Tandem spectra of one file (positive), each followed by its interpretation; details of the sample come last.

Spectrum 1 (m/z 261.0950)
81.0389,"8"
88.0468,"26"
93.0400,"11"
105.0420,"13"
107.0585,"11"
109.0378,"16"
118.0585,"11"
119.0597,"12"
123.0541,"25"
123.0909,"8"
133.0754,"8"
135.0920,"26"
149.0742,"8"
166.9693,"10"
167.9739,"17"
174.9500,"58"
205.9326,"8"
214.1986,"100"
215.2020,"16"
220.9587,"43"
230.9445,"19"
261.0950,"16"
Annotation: Low-mass fragments fit 135.0920 C8H11N2+, 133.0754 C8H9N2+, 123.0909 C7H11N2+, 119.0597 C7H7N2+. It comes off at 228 s.

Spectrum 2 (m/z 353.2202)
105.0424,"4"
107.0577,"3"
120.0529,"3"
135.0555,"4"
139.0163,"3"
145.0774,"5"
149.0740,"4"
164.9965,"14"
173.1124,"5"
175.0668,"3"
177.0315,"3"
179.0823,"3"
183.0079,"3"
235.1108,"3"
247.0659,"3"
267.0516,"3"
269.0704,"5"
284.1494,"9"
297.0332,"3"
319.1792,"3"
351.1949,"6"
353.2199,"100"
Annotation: Ion formula probably C20H30N2NaO2+. This scan alone may not settle the call. It comes off at 229 s.

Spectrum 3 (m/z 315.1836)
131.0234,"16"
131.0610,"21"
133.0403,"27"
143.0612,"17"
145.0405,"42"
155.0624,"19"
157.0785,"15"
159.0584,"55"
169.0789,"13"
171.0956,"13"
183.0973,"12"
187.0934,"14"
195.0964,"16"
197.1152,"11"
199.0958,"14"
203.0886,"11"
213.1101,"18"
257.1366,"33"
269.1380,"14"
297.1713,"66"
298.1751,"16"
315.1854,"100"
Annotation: Mass differences fit H2O to 297.1713. It comes off at 235 s.

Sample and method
Species: Phylloporus arenicola
Mass spectrometer: impact HD
Setting: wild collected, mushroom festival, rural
Extract: methanol
Material: mushroom fruiting body tissue
Study: Mount Pisgah Mushrooms 2019 Samples
Repository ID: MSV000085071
